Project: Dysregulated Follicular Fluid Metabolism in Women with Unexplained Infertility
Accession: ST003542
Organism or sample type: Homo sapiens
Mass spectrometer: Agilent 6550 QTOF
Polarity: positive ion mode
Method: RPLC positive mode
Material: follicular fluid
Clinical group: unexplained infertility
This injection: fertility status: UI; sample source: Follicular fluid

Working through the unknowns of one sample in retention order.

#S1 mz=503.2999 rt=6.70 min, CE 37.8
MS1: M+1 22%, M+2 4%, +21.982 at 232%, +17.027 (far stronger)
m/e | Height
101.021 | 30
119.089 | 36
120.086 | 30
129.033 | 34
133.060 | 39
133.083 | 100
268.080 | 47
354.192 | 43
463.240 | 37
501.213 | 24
Ion formula probably C22H47O12+. Another ion of the same compound would help confirm this. Much of the strong signal is not assigned to this ion.

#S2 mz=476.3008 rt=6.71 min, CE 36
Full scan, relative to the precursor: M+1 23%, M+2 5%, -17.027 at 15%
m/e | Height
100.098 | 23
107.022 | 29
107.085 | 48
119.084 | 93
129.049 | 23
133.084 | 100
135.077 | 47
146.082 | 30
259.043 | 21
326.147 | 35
Ion formula probably C20H46NO11+. This scan alone may not settle the call.

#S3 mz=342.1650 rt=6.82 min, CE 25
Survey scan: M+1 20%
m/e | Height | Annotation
167.081 | 10 | 
219.075 | 13 | 
222.062 | 10 | 
237.086 | 54 | C14H14NaO2+
265.081 | 100 | 
282.084 | 53 | 
297.109 | 98 | C16H18NaO4+
298.114 | 11 | 
299.122 | 16 | C16H20NaO4+
342.163 | 58 | precursor
Ion formula probably C18H25NNaO4+. Another ion of the same compound would help confirm this.

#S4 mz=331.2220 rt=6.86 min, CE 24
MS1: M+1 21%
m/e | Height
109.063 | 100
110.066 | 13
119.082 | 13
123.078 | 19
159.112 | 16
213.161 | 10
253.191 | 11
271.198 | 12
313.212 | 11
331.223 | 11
Losses from the precursor: H2O to 313.212.

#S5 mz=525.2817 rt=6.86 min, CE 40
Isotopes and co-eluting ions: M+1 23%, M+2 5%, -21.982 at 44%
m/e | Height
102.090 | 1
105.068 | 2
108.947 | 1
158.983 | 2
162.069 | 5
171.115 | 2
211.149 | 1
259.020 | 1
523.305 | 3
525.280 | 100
Ion formula probably C22H46NaO12+. Another ion of the same compound would help confirm this.

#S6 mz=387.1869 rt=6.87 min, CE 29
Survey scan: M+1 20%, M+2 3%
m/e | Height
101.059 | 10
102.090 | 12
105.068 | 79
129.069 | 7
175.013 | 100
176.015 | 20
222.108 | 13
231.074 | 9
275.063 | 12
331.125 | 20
Losses from the precursor: C4H8 to 331.125. By mass alone: 129.069 C10H9+, 105.068 C8H9+.

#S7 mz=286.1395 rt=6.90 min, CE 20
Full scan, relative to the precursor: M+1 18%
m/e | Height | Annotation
112.074 | 9 | 
115.051 | 13 | 
135.042 | 57 | 
143.046 | 18 | C8H8NaO+
151.096 | 5 | 
171.041 | 11 | C9H8NaO2+
173.056 | 5 | C9H10NaO2+
201.050 | 100 | C10H10NaO3+
202.054 | 10 | 
286.139 | 22 | precursor
Ion formula probably C15H21NNaO3+. Another ion of the same compound would help confirm this.

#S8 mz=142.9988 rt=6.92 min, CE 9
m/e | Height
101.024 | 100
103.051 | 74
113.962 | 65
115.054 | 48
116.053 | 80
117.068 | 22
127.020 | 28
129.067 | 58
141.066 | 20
Unassigned.

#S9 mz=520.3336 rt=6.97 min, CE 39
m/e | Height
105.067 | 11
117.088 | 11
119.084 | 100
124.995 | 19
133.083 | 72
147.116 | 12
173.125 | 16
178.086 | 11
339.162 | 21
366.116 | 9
By mass alone: 147.116 C11H15+, 119.084 C9H11+.

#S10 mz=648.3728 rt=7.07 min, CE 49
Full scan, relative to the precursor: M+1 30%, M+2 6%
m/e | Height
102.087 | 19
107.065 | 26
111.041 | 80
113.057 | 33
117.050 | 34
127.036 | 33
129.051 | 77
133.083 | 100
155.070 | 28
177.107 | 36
Ion formula probably C28H58NO15+. This scan alone may not settle the call. Much of the strong signal is not assigned to this ion.

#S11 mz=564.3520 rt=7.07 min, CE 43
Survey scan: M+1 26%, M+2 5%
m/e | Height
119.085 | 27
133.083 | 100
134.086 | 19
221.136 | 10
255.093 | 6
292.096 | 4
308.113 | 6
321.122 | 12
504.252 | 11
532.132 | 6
Ion formula probably C24H54NO13+. Much of the strong signal is not assigned to this ion.

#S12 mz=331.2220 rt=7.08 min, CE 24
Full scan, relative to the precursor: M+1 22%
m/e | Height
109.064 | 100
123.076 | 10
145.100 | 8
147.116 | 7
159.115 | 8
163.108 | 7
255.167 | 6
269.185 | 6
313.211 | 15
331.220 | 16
Ranked ion formulas (unconfirmed): C19H32NaO3+ 0.50; C16H31N2O5+ 0.20. Losses from the precursor: H2O to 313.211. By mass alone: 147.116 C11H15+.

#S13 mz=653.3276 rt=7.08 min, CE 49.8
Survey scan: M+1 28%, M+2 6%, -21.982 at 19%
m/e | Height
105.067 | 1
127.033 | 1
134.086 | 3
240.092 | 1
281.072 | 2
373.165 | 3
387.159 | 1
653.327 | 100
Ion formula probably C28H54NaO15+. Another ion of the same compound would help confirm this.

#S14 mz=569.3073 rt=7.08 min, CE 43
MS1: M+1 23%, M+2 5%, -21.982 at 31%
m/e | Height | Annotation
109.100 | 2 | C8H13+
146.057 | 2 | 
202.101 | 3 | 
246.181 | 2 | 
282.074 | 1 | 
481.252 | 1 | 
569.307 | 100 | precursor
Ion formula probably C24H50NaO13+. Another ion of the same compound would help confirm this.

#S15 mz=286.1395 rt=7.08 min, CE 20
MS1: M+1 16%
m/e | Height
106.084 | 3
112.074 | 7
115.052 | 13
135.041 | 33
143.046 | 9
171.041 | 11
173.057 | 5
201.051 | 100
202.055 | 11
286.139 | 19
Unknown.

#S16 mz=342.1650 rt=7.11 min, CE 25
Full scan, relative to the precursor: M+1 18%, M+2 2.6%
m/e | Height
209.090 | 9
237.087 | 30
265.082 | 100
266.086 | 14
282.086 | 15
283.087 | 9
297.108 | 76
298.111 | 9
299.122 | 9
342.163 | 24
Ranked ion formulas (unconfirmed): C13H29NO7P+ 0.45. Losses from the precursor: C2H7N to 297.108.

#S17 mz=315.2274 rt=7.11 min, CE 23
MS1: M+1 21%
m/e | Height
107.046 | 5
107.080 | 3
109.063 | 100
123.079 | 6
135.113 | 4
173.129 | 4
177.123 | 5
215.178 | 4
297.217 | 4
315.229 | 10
Ranked ion formulas (unconfirmed): C19H32NaO2+ 0.45; C16H31N2O4+ 0.17.

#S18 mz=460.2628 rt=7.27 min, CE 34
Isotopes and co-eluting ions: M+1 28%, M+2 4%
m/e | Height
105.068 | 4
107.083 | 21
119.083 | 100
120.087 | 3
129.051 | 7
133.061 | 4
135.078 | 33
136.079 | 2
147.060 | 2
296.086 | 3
Ion formula probably C25H35N5NaO2+. This scan alone may not settle the call.

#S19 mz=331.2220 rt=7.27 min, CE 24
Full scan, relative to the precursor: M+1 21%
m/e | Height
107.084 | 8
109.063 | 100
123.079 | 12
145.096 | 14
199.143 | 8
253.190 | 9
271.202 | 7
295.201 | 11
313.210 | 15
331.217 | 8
Losses from the precursor: H2O to 313.210, 2 H2O to 295.201.

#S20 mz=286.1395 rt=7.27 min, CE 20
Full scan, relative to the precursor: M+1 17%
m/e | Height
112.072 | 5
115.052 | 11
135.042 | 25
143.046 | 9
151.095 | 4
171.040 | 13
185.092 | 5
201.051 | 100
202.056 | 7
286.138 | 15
Ranked ion formulas (unconfirmed): C10H25NO6P+ 0.38.

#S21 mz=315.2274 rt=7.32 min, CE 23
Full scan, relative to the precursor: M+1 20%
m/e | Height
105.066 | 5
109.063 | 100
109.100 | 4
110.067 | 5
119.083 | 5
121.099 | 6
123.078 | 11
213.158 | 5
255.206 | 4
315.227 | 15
Ranked ion formulas (unconfirmed): C19H32NaO2+ 0.29; C16H31N2O4+ 0.12.

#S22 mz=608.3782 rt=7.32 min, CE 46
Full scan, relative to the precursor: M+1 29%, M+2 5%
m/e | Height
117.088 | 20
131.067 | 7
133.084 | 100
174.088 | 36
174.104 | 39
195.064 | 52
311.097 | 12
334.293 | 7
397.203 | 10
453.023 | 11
Ion formula probably C26H58NO14+. This scan alone may not settle the call. Much of the strong signal is not assigned to this ion.

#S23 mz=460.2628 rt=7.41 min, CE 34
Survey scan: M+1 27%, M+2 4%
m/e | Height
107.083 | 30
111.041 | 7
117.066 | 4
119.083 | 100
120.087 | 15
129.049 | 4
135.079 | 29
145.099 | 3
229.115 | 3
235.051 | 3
Ion formula probably C25H35N5NaO2+. This scan alone may not settle the call.

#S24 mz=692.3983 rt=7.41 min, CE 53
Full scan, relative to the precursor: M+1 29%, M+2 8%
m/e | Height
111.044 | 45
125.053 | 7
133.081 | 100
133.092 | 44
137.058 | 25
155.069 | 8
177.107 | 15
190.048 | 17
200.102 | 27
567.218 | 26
By mass alone: 155.069 C8H11O3+, 111.044 C6H7O2+.

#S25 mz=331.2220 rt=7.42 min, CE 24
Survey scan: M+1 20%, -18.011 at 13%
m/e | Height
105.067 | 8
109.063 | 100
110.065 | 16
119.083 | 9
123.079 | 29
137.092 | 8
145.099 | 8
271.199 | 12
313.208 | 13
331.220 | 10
No confident match or formula.

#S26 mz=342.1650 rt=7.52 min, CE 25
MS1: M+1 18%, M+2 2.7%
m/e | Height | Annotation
132.971 | 9 | 
219.075 | 15 | 
237.086 | 29 | C14H14NaO2+
251.100 | 10 | 
265.081 | 100 | 
282.084 | 27 | 
297.108 | 95 | C16H18NaO4+
298.110 | 14 | 
299.122 | 10 | C16H20NaO4+
342.164 | 26 | precursor
Ion formula probably C18H25NNaO4+. Another ion of the same compound would help confirm this.

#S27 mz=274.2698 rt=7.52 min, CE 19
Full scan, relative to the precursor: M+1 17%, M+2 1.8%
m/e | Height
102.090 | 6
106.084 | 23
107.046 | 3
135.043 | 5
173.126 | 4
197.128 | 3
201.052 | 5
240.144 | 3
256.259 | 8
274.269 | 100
Losses from the precursor: H2O to 256.259.

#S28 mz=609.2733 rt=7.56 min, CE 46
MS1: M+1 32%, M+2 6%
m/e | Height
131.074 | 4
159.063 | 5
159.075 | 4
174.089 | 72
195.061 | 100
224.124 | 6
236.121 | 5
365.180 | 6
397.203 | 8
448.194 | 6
The ion is C33H41N2O9+.

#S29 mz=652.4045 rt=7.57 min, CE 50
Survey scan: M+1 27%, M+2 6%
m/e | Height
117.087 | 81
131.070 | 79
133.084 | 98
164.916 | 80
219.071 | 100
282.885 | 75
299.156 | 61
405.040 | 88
Ion formula probably C28H62NO15+. This scan alone may not settle the call. Much of the strong signal is not assigned to this ion.

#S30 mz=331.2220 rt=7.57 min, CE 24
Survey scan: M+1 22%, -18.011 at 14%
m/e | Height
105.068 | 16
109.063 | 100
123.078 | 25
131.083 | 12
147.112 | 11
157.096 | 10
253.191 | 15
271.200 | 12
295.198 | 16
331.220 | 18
Ranked ion formulas (unconfirmed): C19H32NaO3+ 0.24; C16H31N2O5+ 0.10. Losses from the precursor: C2H4O2 to 271.200.
